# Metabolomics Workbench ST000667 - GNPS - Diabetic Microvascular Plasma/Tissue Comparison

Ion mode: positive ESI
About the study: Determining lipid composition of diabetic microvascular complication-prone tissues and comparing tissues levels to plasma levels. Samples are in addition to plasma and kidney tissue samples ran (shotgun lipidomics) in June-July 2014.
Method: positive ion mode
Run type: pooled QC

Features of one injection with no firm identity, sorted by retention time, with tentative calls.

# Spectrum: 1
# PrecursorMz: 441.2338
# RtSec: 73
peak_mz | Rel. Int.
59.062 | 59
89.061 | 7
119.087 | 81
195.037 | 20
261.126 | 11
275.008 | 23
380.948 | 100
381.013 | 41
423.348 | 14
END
By mass alone: 119.087 C9H11+, 89.061 C4H9O2+. No confident formula. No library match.

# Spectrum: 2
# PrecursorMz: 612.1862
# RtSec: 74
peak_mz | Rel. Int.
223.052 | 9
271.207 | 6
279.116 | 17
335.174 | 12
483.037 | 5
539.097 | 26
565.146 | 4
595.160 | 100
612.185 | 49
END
Mass differences fit NH3 to 595.160. Ranked ion formulas (unconfirmed): C20H35N3NaO17+, score 0.11. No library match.

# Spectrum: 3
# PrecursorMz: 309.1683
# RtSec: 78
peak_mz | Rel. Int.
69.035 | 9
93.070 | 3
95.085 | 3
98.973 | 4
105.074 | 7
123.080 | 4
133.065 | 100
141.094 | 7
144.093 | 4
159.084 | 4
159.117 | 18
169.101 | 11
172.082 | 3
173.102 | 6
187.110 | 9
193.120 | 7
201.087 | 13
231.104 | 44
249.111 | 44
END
Best ion formula, uncertain: C17H25O5+. This scan alone may not settle the call.
Annotated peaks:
- 231.104: C14H15O3+ (loss of C3H10O2)
- 169.101: C13H13+
- 159.117: C12H15+
- 133.065: C9H9O+

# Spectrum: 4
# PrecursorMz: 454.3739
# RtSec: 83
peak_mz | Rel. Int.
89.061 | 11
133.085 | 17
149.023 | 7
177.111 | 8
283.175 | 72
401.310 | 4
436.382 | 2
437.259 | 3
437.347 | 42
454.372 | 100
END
Tentatively CCCCCCCCCCCOCCOCCOCCOCCOCCOCCO or a related isomer (C23H48O7, [M+NH4]+).
Annotated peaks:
- 454.372: precursor
- 437.347: C23H49O7+ (loss of NH3)
- 283.175: C12H27O7+
- 133.085: C6H13O3+
- 89.061: C4H9O2+
Candidates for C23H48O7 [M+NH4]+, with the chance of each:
- CCCCCCCCCCCOCCOCCOCCOCCOCCOCCO (0.39)
- CCCCCCCCCC(C)OCCOCCOCCOCCOCCOCCO (in silico) (0.03)
- other (0.58)

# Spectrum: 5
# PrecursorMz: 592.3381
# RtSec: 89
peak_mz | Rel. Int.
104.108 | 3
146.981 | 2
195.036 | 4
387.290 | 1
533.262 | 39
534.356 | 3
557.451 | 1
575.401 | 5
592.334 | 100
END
Likely the lipid LPC 22:5 (C30H52NO7P, [M+Na]+).
Annotated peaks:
- 592.334: precursor
- 533.262: C27H43NaO7P+ (loss of C3H9N)
- 104.108: C5H14NO+

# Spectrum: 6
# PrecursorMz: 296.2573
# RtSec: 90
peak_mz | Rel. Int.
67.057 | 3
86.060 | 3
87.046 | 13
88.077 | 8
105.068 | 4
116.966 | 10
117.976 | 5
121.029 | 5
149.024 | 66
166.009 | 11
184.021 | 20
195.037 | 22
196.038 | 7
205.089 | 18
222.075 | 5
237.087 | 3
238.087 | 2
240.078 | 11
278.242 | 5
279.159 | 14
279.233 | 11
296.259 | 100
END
Mass differences fit NH3 to 279.233. By mass alone: 88.077 C4H10NO+. No confident formula. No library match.

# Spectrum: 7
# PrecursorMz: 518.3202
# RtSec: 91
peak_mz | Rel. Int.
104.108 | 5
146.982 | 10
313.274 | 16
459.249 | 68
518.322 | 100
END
Tentatively the lipid LPC 16:0 (C24H50NO7P, [M+Na]+).
Annotated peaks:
- 518.322: precursor
- 459.249: C21H41NaO7P+ (loss of C3H9N)
- 313.274: C19H37O3+
- 146.982: C2H5NaO4P+
- 104.108: C5H14NO+

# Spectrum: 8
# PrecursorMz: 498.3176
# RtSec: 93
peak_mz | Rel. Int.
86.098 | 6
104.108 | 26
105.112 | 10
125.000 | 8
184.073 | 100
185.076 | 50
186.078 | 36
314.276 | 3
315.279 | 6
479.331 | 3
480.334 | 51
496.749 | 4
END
By mass alone: 104.108 C5H14NO+, 86.098 C5H12N+. Often a marker: 104.108 (choline); isomers are possible. No confident formula. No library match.

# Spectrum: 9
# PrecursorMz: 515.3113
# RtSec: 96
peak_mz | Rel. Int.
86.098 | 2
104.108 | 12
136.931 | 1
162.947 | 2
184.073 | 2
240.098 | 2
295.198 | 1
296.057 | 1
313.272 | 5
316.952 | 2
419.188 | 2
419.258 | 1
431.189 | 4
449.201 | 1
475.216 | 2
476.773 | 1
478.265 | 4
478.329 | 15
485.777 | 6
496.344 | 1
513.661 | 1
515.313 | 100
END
By mass alone: 104.108 C5H14NO+, 86.098 C5H12N+. Often a marker: 104.108 (choline); isomers are possible. No confident formula. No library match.

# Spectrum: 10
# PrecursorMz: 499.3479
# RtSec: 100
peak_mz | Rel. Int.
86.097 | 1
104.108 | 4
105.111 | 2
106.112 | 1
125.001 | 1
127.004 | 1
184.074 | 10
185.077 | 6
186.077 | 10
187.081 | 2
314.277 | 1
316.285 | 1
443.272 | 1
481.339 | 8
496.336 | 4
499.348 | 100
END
Mass differences fit H2O to 481.339. By mass alone: 127.004 C5H3O4+, 104.108 C5H14NO+, 86.097 C5H12N+. Often a marker: 104.108 (choline); isomers are possible. Ranked ion formulas (unconfirmed): C23H52N2O7P+, score 0.21. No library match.

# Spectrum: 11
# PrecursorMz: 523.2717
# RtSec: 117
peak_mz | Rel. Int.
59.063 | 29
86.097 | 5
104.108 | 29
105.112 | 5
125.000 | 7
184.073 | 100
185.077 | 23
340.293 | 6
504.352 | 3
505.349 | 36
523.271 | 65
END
By mass alone: 104.108 C5H14NO+, 86.097 C5H12N+. Often a marker: 104.108 (choline); isomers are possible. No confident formula. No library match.

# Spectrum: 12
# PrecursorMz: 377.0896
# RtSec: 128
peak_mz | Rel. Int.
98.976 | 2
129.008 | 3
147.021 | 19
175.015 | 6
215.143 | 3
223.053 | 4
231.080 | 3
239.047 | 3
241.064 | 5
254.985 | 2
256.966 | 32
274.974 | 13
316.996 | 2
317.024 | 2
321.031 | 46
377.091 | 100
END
Probably not a sample metabolite as such: iron adduct ion, FeC17H23NO5+.

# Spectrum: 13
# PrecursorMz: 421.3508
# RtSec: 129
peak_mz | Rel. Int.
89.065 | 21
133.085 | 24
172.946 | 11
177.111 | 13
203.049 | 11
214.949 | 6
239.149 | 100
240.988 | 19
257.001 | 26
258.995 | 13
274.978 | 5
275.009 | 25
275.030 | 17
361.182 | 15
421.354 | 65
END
Best ion formula, uncertain: C23H49O6+.

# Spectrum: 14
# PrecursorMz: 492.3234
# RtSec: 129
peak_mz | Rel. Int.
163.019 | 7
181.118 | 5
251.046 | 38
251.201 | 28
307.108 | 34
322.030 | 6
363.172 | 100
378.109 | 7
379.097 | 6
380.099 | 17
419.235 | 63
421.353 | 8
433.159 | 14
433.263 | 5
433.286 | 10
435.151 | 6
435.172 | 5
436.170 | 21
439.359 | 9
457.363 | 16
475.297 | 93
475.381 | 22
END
Ion C28H47NO4P+, likely [M+NH4]+ of C28H43O4P; structure open. Class: Organic phosphoric acids and derivatives.
Annotated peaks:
- 475.297: C28H44O4P+ (loss of NH3)
- 433.286: C26H42O3P+ (loss of C2H5NO)
- 419.235: C24H36O4P+ (loss of C4H11N)
- 363.172: C20H28O4P+
- 307.108: C16H20O4P+
- 251.046: C12H12O4P+
Candidates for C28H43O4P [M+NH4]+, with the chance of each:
- bis(2,4-ditert-butylphenyl) hydrogen phosphate, CC(C)(C)c1ccc(OP(=O)(O)Oc2ccc(C(C)(C)C)cc2C(C)(C)C)c(C(C)(C)C)c1 (0.40)
- other (0.60)

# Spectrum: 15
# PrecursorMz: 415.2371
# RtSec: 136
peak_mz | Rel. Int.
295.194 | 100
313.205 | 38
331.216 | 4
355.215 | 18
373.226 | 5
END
Ranked ion formulas (unconfirmed): C27H31N2O2+, score 0.56. The first would be C27H30N2O2 as [M+H]+. Assuming C27H31N2O2+: assigned ions: 373.226 C25H29N2O+, 355.215 C25H27N2+. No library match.

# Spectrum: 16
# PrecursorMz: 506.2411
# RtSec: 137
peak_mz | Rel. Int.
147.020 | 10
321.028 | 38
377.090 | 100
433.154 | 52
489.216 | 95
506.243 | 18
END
Ion C23H42NO7P2+, likely [M+NH4]+ of C23H38O7P2; structure open.
Annotated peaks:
- 506.243: precursor
- 489.216: C23H39O7P2+ (loss of NH3)
- 433.154: C19H31O7P2+ (loss of C4H11N)
- 377.090: C15H23O7P2+
- 321.028: C11H15O7P2+
- 147.020: C5H8O3P+
Candidates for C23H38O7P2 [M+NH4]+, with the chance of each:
- CC(C)(C)c1cc(C(C)(C)C)c(OP2OCC3(CO2)COP(=O)(O)OC3)c(C(C)(C)C)c1 (in silico) (0.18)
- other (0.82)

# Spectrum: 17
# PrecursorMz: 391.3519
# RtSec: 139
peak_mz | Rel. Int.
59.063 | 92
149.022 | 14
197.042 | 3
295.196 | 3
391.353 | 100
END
Ion formula C21H47N2O4+; adduct and structure open. Another ion of the same compound would help confirm this.

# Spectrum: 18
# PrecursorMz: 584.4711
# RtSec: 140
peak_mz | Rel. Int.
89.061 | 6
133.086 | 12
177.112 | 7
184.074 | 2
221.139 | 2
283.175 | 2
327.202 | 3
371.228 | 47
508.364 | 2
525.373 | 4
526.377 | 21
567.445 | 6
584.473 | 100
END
Tentatively CCCCCCCCCCCCCCOCCOCCOCCOCCOCCOCCOCCOCCO or a related isomer (C30H62O9, [M+NH4]+). Class: Organooxygen compounds.
Annotated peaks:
- 584.473: precursor
- 567.445: C30H63O9+ (loss of NH3)
- 371.228: C16H35O9+
- 327.202: C14H31O8+
- 221.139: C10H21O5+
- 177.112: C8H17O4+
- 133.086: C6H13O3+
- 89.061: C4H9O2+
Candidates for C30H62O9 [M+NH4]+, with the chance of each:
- CCCCCCCCCCCCCCOCCOCCOCCOCCOCCOCCOCCOCCO (0.39)
- CCCCCCCCCCCCC(C)OCCOCCOCCOCCOCCOCCOCCOCCO (in silico) (0.05)
- other (0.56)

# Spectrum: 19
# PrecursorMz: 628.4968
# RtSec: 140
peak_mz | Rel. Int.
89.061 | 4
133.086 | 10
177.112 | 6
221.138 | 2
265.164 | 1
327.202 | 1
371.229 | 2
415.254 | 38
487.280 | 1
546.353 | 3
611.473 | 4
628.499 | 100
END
Ion C32H70NO10+, likely [M+NH4]+ of C32H66O10; structure open. Class: Organooxygen compounds.
Annotated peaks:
- 628.499: precursor
- 611.473: C32H67O10+ (loss of NH3)
- 415.254: C18H39O10+
- 371.229: C16H35O9+
- 221.138: C10H21O5+
- 177.112: C8H17O4+
- 133.086: C6H13O3+
- 89.061: C4H9O2+
Candidates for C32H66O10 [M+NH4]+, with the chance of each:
- CCCCCCCCCCCCCCOCCOCCOCCOCCOCCOCCOCCOCCOCCO (0.44)
- CCCCCCCCCCCCC(C)OCCOCCOCCOCCOCCOCCOCCOCCOCCO (in silico) (0.03)
- other (0.53)

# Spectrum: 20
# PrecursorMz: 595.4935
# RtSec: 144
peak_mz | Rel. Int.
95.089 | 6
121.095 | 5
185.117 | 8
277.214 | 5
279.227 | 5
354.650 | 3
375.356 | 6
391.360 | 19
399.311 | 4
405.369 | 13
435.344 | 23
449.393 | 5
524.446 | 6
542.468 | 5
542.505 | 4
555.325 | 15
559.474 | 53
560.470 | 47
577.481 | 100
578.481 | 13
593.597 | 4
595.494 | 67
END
Ion C36H67O6+, likely [M+H]+ of C36H66O6; structure open. This scan alone may not settle the call.
Annotated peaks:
- 595.494: precursor
- 577.481: C36H65O5+ (loss of H2O)
- 559.474: C36H63O4+ (loss of 2 H2O)
- 399.311: C23H43O5+
- 391.360: C26H47O2+
- 185.117: C10H17O3+
Candidates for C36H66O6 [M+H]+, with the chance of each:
- CCCCCCC(O)CC=CCCCCCCC(C(=O)O)C(=CCC(O)CCCCCC)CCCCCCCC(=O)O (0.04)
- CCCCCCC(O)CC=CCCCCCCC(C(=O)O)C(=CCCCCCCCCO)CCCCCCCC(=O)O (0.03)
- other (0.93)

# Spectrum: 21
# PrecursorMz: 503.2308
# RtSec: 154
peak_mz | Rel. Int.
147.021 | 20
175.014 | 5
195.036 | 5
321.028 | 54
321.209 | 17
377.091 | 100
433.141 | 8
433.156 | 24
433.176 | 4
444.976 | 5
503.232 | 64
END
Ranked ion formulas (unconfirmed): C29H37NaO4P+, score 0.10. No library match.

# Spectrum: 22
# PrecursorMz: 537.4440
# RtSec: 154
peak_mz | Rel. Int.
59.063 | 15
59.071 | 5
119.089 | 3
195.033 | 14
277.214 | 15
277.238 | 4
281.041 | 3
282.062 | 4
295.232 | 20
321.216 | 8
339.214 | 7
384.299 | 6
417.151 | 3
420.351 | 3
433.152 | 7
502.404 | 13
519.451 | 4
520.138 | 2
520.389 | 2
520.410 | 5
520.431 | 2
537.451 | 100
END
Best ion formula, uncertain: C28H61N2O7+. Another ion of the same compound would help confirm this.
